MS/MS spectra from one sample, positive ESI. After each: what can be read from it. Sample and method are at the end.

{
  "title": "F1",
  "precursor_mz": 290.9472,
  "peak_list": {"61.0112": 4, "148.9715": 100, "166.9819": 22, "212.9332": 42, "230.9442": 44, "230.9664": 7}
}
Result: Likely inorganic or metal-containing ion. Confidence 0.80. Retention 21 s.

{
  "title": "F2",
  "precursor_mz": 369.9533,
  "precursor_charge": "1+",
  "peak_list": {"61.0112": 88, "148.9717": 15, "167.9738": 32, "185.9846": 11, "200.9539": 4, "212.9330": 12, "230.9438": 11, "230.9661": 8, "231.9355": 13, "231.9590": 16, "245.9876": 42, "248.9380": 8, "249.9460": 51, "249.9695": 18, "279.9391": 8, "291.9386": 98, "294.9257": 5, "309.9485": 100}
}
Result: Likely inorganic or metal-containing ion. Confidence 0.80. Retention 20 s.

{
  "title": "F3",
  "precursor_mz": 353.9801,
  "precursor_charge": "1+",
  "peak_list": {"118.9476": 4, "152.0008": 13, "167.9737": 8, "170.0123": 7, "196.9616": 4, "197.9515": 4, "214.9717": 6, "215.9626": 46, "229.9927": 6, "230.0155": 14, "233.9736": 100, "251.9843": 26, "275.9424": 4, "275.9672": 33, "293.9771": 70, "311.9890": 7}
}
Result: Likely inorganic or metal-containing ion. Confidence 0.80. Retention 22 s.

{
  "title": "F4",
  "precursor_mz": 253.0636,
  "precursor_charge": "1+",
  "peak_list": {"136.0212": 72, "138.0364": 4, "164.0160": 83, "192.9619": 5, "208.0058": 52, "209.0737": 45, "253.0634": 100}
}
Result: Ion formula probably C11H13N2O3S+. Confidence 0.78. Retention 18 s.
Annotated peaks: 253.0634: C11H13N2O3S+ (precursor); 209.0737: C10H13N2OS+ loss of CO2; 208.0058: C9H6NO3S+ loss of C2H7N; 164.0160: C8H6NOS+ loss of C3H7NO2; 138.0364: C7H8NS+ loss of C4H5NO3; 136.0212: C7H6NS+ loss of C4H7NO3

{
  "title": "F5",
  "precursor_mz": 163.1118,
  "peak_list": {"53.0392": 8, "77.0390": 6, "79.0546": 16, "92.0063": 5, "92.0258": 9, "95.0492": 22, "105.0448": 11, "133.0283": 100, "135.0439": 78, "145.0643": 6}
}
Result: Ion formula probably C11H15O+. The call may need more than this one scan. Retention 5 s.

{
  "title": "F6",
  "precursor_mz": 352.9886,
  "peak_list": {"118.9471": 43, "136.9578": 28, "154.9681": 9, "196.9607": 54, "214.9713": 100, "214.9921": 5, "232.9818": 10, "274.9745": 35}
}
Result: Likely inorganic or metal-containing ion. Confidence 0.80. Retention 22 s.

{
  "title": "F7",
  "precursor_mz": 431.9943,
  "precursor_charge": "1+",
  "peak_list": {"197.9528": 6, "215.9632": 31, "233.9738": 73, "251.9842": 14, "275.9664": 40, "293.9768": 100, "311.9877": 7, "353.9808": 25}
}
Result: Likely inorganic or metal-containing ion. Confidence 0.80. Retention 21 s.

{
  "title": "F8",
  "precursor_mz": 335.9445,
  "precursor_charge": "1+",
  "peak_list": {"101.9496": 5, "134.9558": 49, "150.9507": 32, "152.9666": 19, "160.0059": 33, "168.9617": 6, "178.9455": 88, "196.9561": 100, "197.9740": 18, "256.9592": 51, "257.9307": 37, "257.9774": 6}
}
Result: Likely inorganic or metal-containing ion. Confidence 0.80. Retention 20 s.

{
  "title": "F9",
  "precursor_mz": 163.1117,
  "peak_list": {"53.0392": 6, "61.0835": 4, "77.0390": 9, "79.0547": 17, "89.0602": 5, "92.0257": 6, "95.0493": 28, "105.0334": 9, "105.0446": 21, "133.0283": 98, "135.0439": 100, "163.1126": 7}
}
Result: Ion formula probably C11H15O+. The call may need more than this one scan. Retention 10 s.

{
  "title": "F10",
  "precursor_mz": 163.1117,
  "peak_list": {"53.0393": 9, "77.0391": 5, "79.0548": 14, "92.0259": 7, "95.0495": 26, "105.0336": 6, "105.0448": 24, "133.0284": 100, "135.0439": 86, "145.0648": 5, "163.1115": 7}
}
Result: Ion formula probably C11H15O+. The call may need more than this one scan. Retention 8 s.

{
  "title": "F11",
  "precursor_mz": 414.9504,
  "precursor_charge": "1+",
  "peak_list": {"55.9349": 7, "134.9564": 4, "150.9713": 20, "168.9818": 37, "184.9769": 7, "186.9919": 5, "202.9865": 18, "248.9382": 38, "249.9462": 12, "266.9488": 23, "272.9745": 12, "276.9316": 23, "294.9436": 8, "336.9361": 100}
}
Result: Candidate ion formulas, none certain: C8H9N4O10P2S+ (score 0.11, explains 93%). Retention 19 s.

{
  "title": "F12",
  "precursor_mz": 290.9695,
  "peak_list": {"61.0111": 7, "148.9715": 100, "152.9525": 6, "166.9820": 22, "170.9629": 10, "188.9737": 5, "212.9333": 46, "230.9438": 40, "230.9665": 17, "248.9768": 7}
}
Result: Likely inorganic or metal-containing ion. Confidence 0.80. Retention 19 s.

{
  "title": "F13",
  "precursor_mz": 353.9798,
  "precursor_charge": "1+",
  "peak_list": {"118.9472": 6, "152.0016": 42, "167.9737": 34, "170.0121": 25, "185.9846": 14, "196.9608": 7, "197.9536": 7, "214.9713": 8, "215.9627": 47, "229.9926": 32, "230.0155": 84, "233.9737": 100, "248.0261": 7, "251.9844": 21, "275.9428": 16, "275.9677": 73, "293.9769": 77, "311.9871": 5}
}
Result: Likely inorganic or metal-containing ion. Confidence 0.80. Retention 20 s.

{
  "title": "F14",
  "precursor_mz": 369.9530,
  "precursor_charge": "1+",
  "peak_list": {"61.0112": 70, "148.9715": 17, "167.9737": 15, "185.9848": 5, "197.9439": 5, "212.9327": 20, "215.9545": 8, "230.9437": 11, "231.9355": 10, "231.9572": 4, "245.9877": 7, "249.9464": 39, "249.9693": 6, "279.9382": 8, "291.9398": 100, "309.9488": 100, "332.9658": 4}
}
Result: Likely inorganic or metal-containing ion. Confidence 0.80. Retention 22 s.

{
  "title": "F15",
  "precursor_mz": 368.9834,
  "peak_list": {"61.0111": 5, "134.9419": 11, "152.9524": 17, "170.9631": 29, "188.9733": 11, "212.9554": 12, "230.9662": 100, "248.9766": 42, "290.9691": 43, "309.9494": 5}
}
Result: Likely inorganic or metal-containing ion. Confidence 0.80. Retention 19 s.

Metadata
Acquired on: LTQ Orbitrap
Study design: A set of pure natural compounds isolated from various plant species by a company, run as standards for MS/MS spectral library building. No experimental comparison is designed.
Preparation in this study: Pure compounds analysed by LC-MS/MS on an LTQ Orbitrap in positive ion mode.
Run type: standard
Material: pure plant-isolated natural compound
Method: LTQ Orbitrap, positive mode
Study: MSMS-Chooser-[PF078-Stds-01]
Keywords: Natural produtcs, Plant isolated compounds, Pure compounds
Repository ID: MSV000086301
